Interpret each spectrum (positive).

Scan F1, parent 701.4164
245.0326(15) 315.1049(98) 316.1044(12) 329.1165(8) 409.2925(72) 410.2963(15) 503.2522(13) 531.2700(12) 555.3500(27)[C28H52NaO9+ (C6H10O4 lost)] 701.4126(100)[C34H62NaO13+ precursor]
Annotation: Tentative composition C34H62NaO13+. This scan alone may not settle the call. RT 5.4 min.
Candidates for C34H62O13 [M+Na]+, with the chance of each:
- CCCCCCCCCC(CC(=O)O)OC(=O)CC(CCCCCCC)OC1OC(C)C(O)C(O)C1OC1OC(C)C(O)C(O)C1O: 24%
- not listed: 76%

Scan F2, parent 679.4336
135.1159(26)[C10H15+] 153.1279(100)[C10H17O+] 163.1471(62)[C12H19+] 171.1374(84)[C10H19O2+] 181.1583(88)[C12H21O+] 182.1626(16) 199.1694(99)[C12H23O2+] 201.0767(12)[C9H13O5+] 239.0907(18)[C12H15O5+] 275.1104(13)[C12H19O7+]
Annotation: Tentatively CCCCCCCCCC(CC(=O)OC(CCCCCCC)CC(=O)O)OC1OC(C)C(O)C(O)C1OC1OC(C)C(O)C(O)C1O or a related isomer (C34H62O13, [M+H]+). Class: Fatty Acyls. RT 5.4 min.
Candidates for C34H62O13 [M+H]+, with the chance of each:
- CCCCCCCCCC(CC(=O)OC(CCCCCCC)CC(=O)O)OC1OC(C)C(O)C(O)C1OC1OC(C)C(O)C(O)C1O: 18%
- CCCCCCCCCC(CC(=O)O)OC(=O)CC(CCCCCCC)OC1OC(C)C(O)C(O)C1OC1OC(C)C(O)C(O)C1O: 14%
- not listed: 68%

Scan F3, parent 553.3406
169.0533(29) 203.0243(21) 211.1317(57) 270.1848(20) 327.0437(16) 357.1931(60)[C18H29O7+ (C10H21NaO2 lost)] 358.2014(18) 407.2797(78) 408.2895(16) 553.3369(100)[C28H50NaO9+ precursor]
Annotation: C28H50NaO9+; most likely C28H50O9 as [M+Na]+. No structure assigned. Class: Fatty Acyls. This scan alone may not settle the call. RT 5.5 min.
Candidates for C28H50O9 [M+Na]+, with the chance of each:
- CCCCCCC=CCC(CC(=O)OC(CCCCCCC)CC(=O)O)OC1OC(C)C(O)C(O)C1O: 18%
- CCCCCCCC=CC(CC(=O)O)OC(=O)CC(CCCCCCC)OC1OC(C)C(O)C(O)C1O (in silico): 6%
- not listed: 76%

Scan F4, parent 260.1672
97.9646(7) 146.0588(13)[C9H8NO+ (C7H14O lost)] 147.0682(17) 159.0615(10) 175.0608(44) 176.0692(21)[C10H10NO2+ (C6H12 lost)] 188.0710(11)[C11H10NO2+ (C5H12 lost)] 189.0718(11) 258.1497(13) 260.1642(100)[C16H22NO2+ precursor]
Annotation: Tentative composition C16H22NO2+. RT 5.5 min.
Candidates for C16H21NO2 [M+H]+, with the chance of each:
- 2-heptyl-3-hydroxy-4(1H)-Quinolone, CCCCCCCc1nc2ccccc2c(O)c1O: 25%
- not listed: 75%

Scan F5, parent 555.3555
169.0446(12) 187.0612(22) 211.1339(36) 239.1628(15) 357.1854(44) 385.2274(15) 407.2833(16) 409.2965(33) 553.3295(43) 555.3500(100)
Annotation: Tentative composition C28H52NaO9+. This scan alone may not settle the call. RT 5.6 min.

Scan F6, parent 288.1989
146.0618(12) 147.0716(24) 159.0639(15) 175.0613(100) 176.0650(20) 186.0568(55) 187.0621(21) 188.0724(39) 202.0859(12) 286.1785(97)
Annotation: Likely calcium adduct ion: CaC17H30N+. RT 5.7 min.

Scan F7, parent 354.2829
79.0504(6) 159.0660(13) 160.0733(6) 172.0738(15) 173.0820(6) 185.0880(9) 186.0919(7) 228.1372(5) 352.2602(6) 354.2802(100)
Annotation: Tentative composition C24H36NO+. This scan alone may not settle the call. RT 5.8 min.

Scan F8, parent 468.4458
85.1005(7)[C6H13+] 123.1133(7) 311.2967(77)[C20H39O2+ (C9H19NO lost)] 312.2998(12) 328.3209(36)[C20H42NO2+ (C9H16O lost)] 368.3543(100)[C23H46NO2+ (C6H12O lost)] 369.3492(22)[C27H45+ (C2H13NO3 lost)] 394.3666(9)[C25H48NO2+ (C4H10O lost)] 412.3734(7) 468.4449(63)[C29H58NO3+ precursor]
Annotation: Tentatively CCCCCCCCCCCCCCCCCC(=O)OCCN1C(C)(C)CC(O)CC1(C)C or a related isomer (C29H57NO3, [M+H]+). This scan alone may not settle the call. RT 5.8 min.
Candidates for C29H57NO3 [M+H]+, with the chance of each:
- CCCCCCCCCCCCCCCCCC(=O)OCCN1C(C)(C)CC(O)CC1(C)C: 57%
- not listed: 43%

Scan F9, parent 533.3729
97.0990(9) 125.0954(9)[C8H13O+] 135.1164(23)[C10H15+] 153.1272(100)[C10H17O+] 154.1311(14) 163.1492(59)[C12H19+] 171.1399(43)[C10H19O2+] 172.1413(11) 181.1578(86)[C12H21O+] 199.1674(36)[C12H23O2+]
Annotation: Tentatively CCCCCCCCCC(CC(=O)OC(CCCCCCC)CC(=O)O)OC1OC(C)C(O)C(O)C1O or a related isomer (C28H52O9, [M+H]+). Class: Fatty Acyls. RT 5.8 min.
Candidates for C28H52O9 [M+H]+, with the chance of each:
- CCCCCCCCCC(CC(=O)OC(CCCCCCC)CC(=O)O)OC1OC(C)C(O)C(O)C1O: 26%
- CCCCCCCCCC(CC(=O)O)OC(=O)CC(CCCCCCC)OC1OC(C)C(O)C(O)C1O: 18%
- not listed: 56%

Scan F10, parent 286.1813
144.0479(7) 146.0585(9)[C9H8NO+ (C9H16O lost)] 175.0630(46) 184.0749(8)[C12H10NO+ (C6H14O lost)] 186.0546(51)[C11H8NO2+ (C7H16 lost)] 188.0712(19)[C11H10NO2+ (C7H14 lost)] 189.0765(9) 201.0802(7) 244.1685(8)[C16H22NO+ (C2H2O lost)] 286.1828(100)[C18H24NO2+ precursor]
Annotation: C18H24NO2+; most likely C18H23NO2 as [M+H]+. No structure assigned. RT 5.9 min.
Candidates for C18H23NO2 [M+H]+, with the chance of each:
- 1-hydroxy-2-(non-1-en-1-yl)quinolin-4-one, CCCCCCCC=Cc1cc(=O)c2ccccc2n1O: 33%
- 1-hydroxy-2-[(E)-non-2-enyl]quinolin-4-one, CCCCCCC=CCc1cc(=O)c2ccccc2n1O: 8%
- 3-(3-cyclohexylpropyl)-4-hydroxy-1H-quinolin-2-one, O=c1[nH]c2ccccc2c(O)c1CCCC1CCCCC1: 3%
- not listed: 56%

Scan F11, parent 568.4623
128.1062(13)[C7H14NO+] 300.0190(16) 311.2946(24)[C20H39O2+] 316.0486(15) 317.0693(14) 321.1113(13) 368.3552(100)[C23H46NO2+] 369.2079(14) 369.3561(50) 423.2914(16)
Annotation: C33H62NO6+; most likely C33H61NO6 as [M+H]+. No structure assigned. This scan alone may not settle the call. RT 5.9 min.
Candidates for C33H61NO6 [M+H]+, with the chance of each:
- CCCCCCCCCCCCCCCCCC(=O)OCCN1C(C)(C)CC(OC(=O)CCC(=O)O)CC1(C)C (in silico): 16%
- not listed: 84%

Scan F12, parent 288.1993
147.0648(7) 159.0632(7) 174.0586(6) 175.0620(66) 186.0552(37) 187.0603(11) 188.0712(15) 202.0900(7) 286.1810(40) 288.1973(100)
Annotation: Likely calcium adduct ion: CaC17H30N+. RT 6.1 min.

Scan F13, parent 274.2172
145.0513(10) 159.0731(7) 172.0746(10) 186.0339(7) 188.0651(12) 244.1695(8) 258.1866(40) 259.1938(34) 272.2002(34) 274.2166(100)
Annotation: Tentative composition C18H28NO+. This scan alone may not settle the call. RT 6.1 min.

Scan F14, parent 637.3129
147.1201(12) 239.0460(14) 337.0224(81) 393.0857(42)[C15H23O8P2+] 394.0857(10) 469.1169(8)[C21H27O8P2+ (C12H24 lost)] 525.1776(31)[C25H35O8P2+ (C8H16 lost)] 581.2429(100)[C29H43O8P2+ (C4H8 lost)] 582.2448(26) 637.3049(17)[C33H51O8P2+ precursor]
Annotation: Tentative composition C33H51O8P2+. RT 6.3 min.
Candidates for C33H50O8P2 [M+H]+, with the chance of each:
- CC(C)(C)c1ccc(OP2(=O)OCC3(CO2)COP(=O)(Oc2ccc(C(C)(C)C)cc2C(C)(C)C)OC3)c(C(C)(C)C)c1: 47%
- not listed: 53%

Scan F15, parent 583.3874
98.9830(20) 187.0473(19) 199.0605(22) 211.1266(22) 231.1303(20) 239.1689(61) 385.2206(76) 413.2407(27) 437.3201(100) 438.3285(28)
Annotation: The ion is C30H56NaO9+. This scan alone may not settle the call. RT 6.4 min.

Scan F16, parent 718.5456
111.1154(5)[C8H15+] 239.2382(8)[C16H31O+] 265.2499(8)[C18H33O+] 272.1265(5) 282.2802(8)[C18H36NO+] 308.2950(5)[C20H38NO+] 313.2764(11) 577.5195(100)[C37H69O4+ (C2H8NO4P lost)] 578.5247(30) 579.5271(9)
Annotation: Tentatively the lipid PE 34:1 (C39H76NO8P, [M+H]+). This scan alone may not settle the call. RT 6.5 min.

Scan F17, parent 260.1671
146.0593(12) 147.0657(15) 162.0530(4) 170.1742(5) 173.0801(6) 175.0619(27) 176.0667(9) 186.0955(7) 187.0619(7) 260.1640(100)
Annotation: Tentatively 2-heptyl-3-hydroxy-4(1H)-Quinolone, CCCCCCCc1nc2ccccc2c(O)c1O (C16H21NO2, [M+H]+). RT 6.9 min.

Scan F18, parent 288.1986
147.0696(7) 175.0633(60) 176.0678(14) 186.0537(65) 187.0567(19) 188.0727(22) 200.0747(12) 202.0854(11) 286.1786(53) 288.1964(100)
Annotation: Likely calcium adduct ion: CaC17H30N+. RT 7.0 min.

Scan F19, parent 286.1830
146.0608(8)[C9H8NO+ (C9H16O lost)] 147.0644(14) 159.0694(9) 175.0620(40) 186.0543(100)[C11H8NO2+ (C7H16 lost)] 188.0704(30)[C11H10NO2+ (C7H14 lost)] 189.0731(10) 200.0709(8)[C12H10NO2+ (C6H14 lost)] 202.0883(11)[C12H12NO2+ (C6H12 lost)] 286.1802(97)[C18H24NO2+ precursor]
Annotation: Tentative composition C18H24NO2+. Class: Quinolines and derivatives. RT 7.0 min.
Candidates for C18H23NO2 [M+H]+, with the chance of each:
- 1-hydroxy-2-(non-1-en-1-yl)quinolin-4-one, CCCCCCCC=Cc1cc(=O)c2ccccc2n1O: 38%
- 1-hydroxy-2-[(E)-non-2-enyl]quinolin-4-one, CCCCCCC=CCc1cc(=O)c2ccccc2n1O: 4%
- not listed: 58%

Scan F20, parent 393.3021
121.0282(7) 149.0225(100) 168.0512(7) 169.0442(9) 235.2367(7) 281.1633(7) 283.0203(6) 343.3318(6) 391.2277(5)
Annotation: Tentative composition C22H42NaO4+. This scan alone may not settle the call. RT 7.1 min.

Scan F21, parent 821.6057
197.0774(4) 200.1102(7) 221.1328(5)[C17H17+] 274.0002(4) 393.2913(7) 429.2376(6) 510.3557(7) 511.3497(4)[C29H52O5P+] 513.4418(4)[C31H62O3P+] 821.5980(100)[C48H86O8P+ precursor]
Annotation: Tentative composition C48H86O8P+. This scan alone may not settle the call. RT 7.1 min.

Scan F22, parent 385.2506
102.0129(33) 118.9755(6) 160.9966(75) 162.0005(2) 162.9922(5) 231.1005(4)[C10H19N2S2+ (C9H18N2 lost)] 273.1224(100)[C11H21N4S2+ (C8H16 lost)] 274.1253(14) 275.1176(8) 385.2475(39)[C19H37N4S2+ precursor]
Annotation: C19H37N4S2+; most likely C19H36N4S2 as [M+H]+. No structure assigned. RT 7.3 min.
Candidates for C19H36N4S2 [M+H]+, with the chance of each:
- 6-(dioctylamino)-1H-1,3,5-triazine-2,4-dithione, CCCCCCCCN(CCCCCCCC)c1nc(=S)[nH]c(=S)[nH]1: 10%
- 6-[bis(2-ethylhexyl)amino]-1H-1,3,5-triazine-2,4-dithione, CCCCC(CC)CN(CC(CC)CCCC)c1nc(=S)[nH]c(=S)[nH]1: 6%
- not listed: 84%

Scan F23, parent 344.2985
230.1596(2) 231.1517(1) 240.2313(6)[C15H30NO+ (C8H8 lost)] 259.1932(2) 296.2770(1) 314.2556(3) 328.2617(13)[C22H34NO+ (CH4 lost)] 329.2679(11) 330.2763(4)[C22H36NO+ (CH2 lost)] 344.2952(100)[C23H38NO+ precursor]
Annotation: Tentative composition C23H38NO+. This scan alone may not settle the call. RT 7.4 min.

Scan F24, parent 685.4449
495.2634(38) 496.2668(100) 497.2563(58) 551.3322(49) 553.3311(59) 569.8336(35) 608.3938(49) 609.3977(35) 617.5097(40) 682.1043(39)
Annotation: C42H63NaO4P+; most likely C42H63O4P as [M+Na]+. No structure assigned. This ion alone may not settle the call. RT 7.5 min.

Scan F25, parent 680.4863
383.1381(32)[C22H24O4P+] 439.2004(38)[C26H32O4P+] 440.2036(15) 495.2588(100) 496.2718(16) 551.3199(61) 607.3845(46)[C38H56O4P+ (C4H11N lost)] 608.3881(35)[C37H55NO4P+ (C5H12 lost)] 663.4521(19)[C42H64O4P+ (NH3 lost)] 664.4534(9)
Annotation: The ion is C42H67NO4P+. Class: Organic phosphoric acids and derivatives. RT 7.5 min.

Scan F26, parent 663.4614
327.0730(9) 383.1360(24) 439.2037(45)[C26H32O4P+] 440.2022(19) 495.2611(100)[C30H40O4P+ (C12H24 lost)] 496.2654(30) 551.3232(78)[C34H48O4P+ (C8H16 lost)] 552.3272(23) 607.3859(35)[C38H56O4P+ (C4H8 lost)] 608.3874(13)
Annotation: [M+H]+ of C42H63O4P, probably Tris(2,4-di-tert-butylphenyl)phosphate, CC(C)(C)c1ccc(OP(=O)(Oc2ccc(C(C)(C)C)cc2C(C)(C)C)Oc2ccc(C(C)(C)C)cc2C(C)(C)C)c(C(C)(C)C)c1. Class: Organic phosphoric acids and derivatives. RT 7.5 min.
Candidates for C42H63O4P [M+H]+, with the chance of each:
- Tris(2,4-di-tert-butylphenyl)phosphate, CC(C)(C)c1ccc(OP(=O)(Oc2ccc(C(C)(C)C)cc2C(C)(C)C)Oc2ccc(C(C)(C)C)cc2C(C)(C)C)c(C(C)(C)C)c1: 83%
- not listed: 17%

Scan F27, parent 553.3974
85.0998(3) 263.1942(7) 298.3450(7) 299.3436(7) 312.1671(2) 313.1785(100)[C15H30NaO3S+] 314.1818(12) 315.1759(5) 550.6248(37) 551.6288(23)
Annotation: Tentative composition C30H58NaO5S+. This scan alone may not settle the call. RT 7.7 min.
Candidates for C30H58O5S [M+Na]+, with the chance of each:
- Didodecyl 3,3'-sulphinylbispropionate, CCCCCCCCCCCCOC(=O)CC[S+]([O-])CCC(=O)OCCCCCCCCCCCC: 24%
- not listed: 76%

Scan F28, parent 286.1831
146.0605(24)[C9H8NO+ (C9H16O lost)] 147.0641(14) 159.0746(10) 175.0661(26) 176.0713(12) 186.0544(50)[C11H8NO2+ (C7H16 lost)] 187.0504(9) 188.0687(15)[C11H10NO2+ (C7H14 lost)] 284.3321(21) 286.1808(100)[C18H24NO2+ precursor]
Annotation: C18H24NO2+; most likely C18H23NO2 as [M+H]+. No structure assigned. Class: Quinolines and derivatives. This scan alone may not settle the call. RT 7.8 min.
Candidates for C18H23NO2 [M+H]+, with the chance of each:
- 1-hydroxy-2-(non-1-en-1-yl)quinolin-4-one, CCCCCCCC=Cc1cc(=O)c2ccccc2n1O: 30%
- CCCCCCCC=Cc1[nH]c2ccccc2c(=O)c1O (in silico): 6%
- not listed: 64%

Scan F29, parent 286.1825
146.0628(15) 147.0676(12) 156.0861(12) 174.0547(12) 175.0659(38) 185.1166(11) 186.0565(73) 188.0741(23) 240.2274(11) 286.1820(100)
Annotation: Tentative composition C18H24NO2+. RT 8.3 min.

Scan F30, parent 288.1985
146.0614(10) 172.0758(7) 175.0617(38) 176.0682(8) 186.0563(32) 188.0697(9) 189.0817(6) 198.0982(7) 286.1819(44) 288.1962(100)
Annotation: Likely magnesium adduct ion: MgC14H29N2ONa+. RT 8.4 min.

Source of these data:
Species: Pseudomonas aeruginosa
Instrument: microTOF LC
Preparation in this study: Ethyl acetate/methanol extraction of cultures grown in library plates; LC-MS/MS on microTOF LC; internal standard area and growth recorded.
Strain: PA14
Genotype: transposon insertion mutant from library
Extract: ethyl acetate/methanol
Project: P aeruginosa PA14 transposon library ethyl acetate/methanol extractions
